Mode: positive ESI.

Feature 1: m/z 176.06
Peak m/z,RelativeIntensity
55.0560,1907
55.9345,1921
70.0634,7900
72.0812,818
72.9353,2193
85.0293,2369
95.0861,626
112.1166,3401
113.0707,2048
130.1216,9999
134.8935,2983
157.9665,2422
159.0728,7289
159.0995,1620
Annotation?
Likely inorganic or metal-containing ion. This scan alone may not settle the call. Confidence 0.78. RT = 107 s

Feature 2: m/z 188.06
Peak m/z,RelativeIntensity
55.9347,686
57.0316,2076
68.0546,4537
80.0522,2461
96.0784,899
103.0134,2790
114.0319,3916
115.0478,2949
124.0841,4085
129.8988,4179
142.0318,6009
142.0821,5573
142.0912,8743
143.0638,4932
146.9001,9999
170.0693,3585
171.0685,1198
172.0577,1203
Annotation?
Likely inorganic or metal-containing ion. This scan alone may not settle the call. Confidence 0.78. RT = 107 s

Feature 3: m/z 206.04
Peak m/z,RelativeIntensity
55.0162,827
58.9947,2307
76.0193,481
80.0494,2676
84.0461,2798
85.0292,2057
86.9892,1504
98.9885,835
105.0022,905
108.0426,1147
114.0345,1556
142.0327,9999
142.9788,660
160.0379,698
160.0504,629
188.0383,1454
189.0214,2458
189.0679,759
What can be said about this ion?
Likely inorganic or metal-containing ion. This scan alone may not settle the call. Confidence 0.78. RT = 107 s

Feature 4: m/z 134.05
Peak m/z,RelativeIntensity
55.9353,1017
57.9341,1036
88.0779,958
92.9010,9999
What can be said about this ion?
Likely inorganic or metal-containing ion. This scan alone may not settle the call. Confidence 0.78. RT = 107 s

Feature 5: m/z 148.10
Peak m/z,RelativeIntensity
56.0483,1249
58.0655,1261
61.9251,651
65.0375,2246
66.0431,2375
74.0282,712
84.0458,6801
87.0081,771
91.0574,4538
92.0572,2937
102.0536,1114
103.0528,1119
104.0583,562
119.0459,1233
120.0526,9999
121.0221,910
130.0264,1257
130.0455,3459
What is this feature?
Likely inorganic or metal-containing ion. This scan alone may not settle the call. Confidence 0.78. RT = 107 s

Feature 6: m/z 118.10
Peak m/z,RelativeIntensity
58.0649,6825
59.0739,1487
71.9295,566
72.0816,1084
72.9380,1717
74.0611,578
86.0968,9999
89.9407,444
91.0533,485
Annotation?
No formula scored well. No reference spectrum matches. RT = 107 s

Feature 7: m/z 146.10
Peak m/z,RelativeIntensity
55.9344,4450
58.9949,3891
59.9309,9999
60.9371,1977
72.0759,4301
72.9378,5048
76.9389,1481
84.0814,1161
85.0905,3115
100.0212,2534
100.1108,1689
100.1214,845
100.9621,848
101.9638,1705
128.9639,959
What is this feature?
Likely inorganic or metal-containing ion. This scan alone may not settle the call. Confidence 0.78. RT = 107 s

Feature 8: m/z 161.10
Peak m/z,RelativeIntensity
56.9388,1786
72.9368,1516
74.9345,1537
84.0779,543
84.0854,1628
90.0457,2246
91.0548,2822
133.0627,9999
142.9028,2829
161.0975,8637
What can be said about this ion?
Likely inorganic or metal-containing ion. This scan alone may not settle the call. Confidence 0.78. RT = 108 s

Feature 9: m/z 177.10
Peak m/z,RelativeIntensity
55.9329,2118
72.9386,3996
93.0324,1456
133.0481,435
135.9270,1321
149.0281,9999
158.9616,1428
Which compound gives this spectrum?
Likely inorganic or metal-containing ion. This scan alone may not settle the call. Confidence 0.78. RT = 108 s

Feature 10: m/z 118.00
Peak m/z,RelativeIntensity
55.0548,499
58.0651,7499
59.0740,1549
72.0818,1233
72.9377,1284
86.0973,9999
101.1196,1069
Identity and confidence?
Likely inorganic or metal-containing ion. This scan alone may not settle the call. Confidence 0.78. RT = 108 s

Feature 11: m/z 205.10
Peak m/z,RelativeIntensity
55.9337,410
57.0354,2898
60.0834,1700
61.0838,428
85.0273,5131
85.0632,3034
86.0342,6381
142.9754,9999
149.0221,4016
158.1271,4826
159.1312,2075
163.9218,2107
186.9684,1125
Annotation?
Likely inorganic or metal-containing ion. This scan alone may not settle the call. Confidence 0.78. RT = 108 s

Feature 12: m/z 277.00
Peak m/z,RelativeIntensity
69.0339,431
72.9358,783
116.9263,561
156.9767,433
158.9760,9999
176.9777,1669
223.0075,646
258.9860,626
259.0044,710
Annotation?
Likely inorganic or metal-containing ion. This scan alone may not settle the call. Confidence 0.78. RT = 108 s

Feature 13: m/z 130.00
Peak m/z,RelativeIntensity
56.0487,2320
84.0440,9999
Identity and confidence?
Likely inorganic or metal-containing ion. This scan alone may not settle the call. Confidence 0.78. RT = 108 s

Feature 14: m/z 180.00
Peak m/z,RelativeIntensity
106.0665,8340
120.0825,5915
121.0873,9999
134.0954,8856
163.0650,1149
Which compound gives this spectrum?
Likely inorganic or metal-containing ion. This scan alone may not settle the call. Confidence 0.78. RT = 108 s

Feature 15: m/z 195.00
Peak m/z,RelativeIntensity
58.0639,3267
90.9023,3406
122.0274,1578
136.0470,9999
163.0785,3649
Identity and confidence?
Likely inorganic or metal-containing ion. This scan alone may not settle the call. Confidence 0.78. RT = 108 s

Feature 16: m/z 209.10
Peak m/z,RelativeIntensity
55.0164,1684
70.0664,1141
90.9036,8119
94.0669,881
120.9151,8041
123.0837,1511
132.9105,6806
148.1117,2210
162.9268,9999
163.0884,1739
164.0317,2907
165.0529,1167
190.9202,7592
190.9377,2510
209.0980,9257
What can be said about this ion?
Likely inorganic or metal-containing ion. Confidence 0.80. RT = 108 s

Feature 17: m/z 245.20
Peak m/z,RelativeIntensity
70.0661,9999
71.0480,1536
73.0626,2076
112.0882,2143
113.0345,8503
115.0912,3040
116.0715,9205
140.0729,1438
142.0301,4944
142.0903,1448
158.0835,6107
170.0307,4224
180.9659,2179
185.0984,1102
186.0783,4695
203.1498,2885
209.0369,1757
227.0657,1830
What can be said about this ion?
Likely inorganic or metal-containing ion. This scan alone may not settle the call. Confidence 0.78. RT = 108 s

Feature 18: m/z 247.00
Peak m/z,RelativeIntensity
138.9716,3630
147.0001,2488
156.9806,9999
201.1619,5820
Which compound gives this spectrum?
Likely inorganic or metal-containing ion. This scan alone may not settle the call. Confidence 0.78. RT = 109 s

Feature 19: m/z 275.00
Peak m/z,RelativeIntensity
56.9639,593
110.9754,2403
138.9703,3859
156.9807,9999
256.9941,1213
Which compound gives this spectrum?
Likely inorganic or metal-containing ion. Confidence 0.80. RT = 109 s

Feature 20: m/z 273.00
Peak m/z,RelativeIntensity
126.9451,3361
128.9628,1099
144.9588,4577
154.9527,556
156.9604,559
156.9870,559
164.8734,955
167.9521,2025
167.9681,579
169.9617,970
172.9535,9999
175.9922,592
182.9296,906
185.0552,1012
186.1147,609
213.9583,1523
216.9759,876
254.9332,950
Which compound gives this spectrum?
Likely inorganic or metal-containing ion. Confidence 0.80. RT = 109 s

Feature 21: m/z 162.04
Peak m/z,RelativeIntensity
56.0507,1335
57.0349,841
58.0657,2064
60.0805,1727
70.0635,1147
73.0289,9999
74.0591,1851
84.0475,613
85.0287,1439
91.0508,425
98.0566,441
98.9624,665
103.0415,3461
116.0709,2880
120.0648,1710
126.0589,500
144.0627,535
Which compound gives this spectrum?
Low-mass fragments fit 85.0287 C4H5O2+. No formula scored well. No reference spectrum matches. RT = 109 s

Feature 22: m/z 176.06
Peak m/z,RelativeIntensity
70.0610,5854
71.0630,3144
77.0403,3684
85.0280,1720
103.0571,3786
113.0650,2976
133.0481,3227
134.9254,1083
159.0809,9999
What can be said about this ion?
Likely inorganic or metal-containing ion. This scan alone may not settle the call. Confidence 0.78. RT = 109 s

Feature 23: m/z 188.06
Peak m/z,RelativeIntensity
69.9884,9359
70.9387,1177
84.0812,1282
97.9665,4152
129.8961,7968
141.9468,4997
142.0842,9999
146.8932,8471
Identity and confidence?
Likely inorganic or metal-containing ion. This scan alone may not settle the call. Confidence 0.78. RT = 109 s

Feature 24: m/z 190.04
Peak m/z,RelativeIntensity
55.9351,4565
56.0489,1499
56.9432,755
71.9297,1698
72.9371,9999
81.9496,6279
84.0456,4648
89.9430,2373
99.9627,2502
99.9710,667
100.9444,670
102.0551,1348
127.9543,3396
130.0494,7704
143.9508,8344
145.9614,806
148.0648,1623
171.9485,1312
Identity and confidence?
Likely inorganic or metal-containing ion. This scan alone may not settle the call. Confidence 0.78. RT = 109 s

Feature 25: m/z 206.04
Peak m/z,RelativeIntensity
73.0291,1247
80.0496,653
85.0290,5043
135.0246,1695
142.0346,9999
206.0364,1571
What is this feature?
Likely inorganic or metal-containing ion. This scan alone may not settle the call. Confidence 0.78. RT = 109 s

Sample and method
Organism: Mus musculus
Acquired on: ABI Sciex 5600 TripleTOF
Study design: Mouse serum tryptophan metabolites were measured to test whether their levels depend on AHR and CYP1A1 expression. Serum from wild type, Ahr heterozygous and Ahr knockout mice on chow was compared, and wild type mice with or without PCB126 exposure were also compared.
Material: serum
Treatment: none (chow diet)
Genotype: Ahr knockout (Ahr-/-)
Run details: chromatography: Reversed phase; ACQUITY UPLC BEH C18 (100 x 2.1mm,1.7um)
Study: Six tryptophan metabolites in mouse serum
